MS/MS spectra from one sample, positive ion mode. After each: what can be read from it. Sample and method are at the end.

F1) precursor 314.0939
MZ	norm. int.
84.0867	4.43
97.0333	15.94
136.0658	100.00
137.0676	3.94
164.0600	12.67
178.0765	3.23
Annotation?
Tentatively 5'-Deoxy-5'-(methylsulfinyl)adenosine, C[S+]([O-])CC1OC(n2cnc3c(N)ncnc32)C(O)C1O (C11H15N5O4S, [M+H]+). tR 42 s.
Chance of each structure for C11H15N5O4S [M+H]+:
5'-Deoxy-5'-(methylsulfinyl)adenosine, C[S+]([O-])CC1OC(n2cnc3c(N)ncnc32)C(O)C1O 0.69
other 0.31

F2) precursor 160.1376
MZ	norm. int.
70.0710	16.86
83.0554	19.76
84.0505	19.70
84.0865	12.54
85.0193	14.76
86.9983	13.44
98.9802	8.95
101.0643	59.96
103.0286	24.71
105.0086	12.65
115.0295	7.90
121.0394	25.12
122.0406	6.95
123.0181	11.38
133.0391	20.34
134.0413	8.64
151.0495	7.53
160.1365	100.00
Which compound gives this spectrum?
Mass differences fit C3H9N to 101.0643. No confident formula. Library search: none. tR 22 s.

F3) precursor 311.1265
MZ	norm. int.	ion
84.0860	9.30
91.0594	9.12
97.0332	11.62
110.0758	3.63
119.0533	13.53
129.1074	3.31
130.0902	10.12
136.0780	100.00	C8H10NO+
137.0832	5.86
147.1174	3.58
148.0657	4.72
164.0617	10.28
175.1243	3.69
178.0755	4.97
180.1080	3.64
211.0175	4.59
265.1912	3.99
What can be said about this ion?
Tentative composition C14H19N2O6+. Class: Carboxylic acids and derivatives. tR 39 s.
Chance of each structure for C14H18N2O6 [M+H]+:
tyrosylglutamic acid, NC(Cc1ccc(O)cc1)C(=O)NC(CCC(=O)O)C(=O)O 0.32
other 0.68

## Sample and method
Species: Mus musculus
Instrument: impact
Sample metadata: infection phase: post; latitude and longitude as deposited: 32.84 N, 117.26 W; extract: 50% methanol; material: feces; treatment: uninfected control; health: healthy; time: day 90 post-infection; method: LC-MS C18 positive ESI, maXis Impact
MassIVE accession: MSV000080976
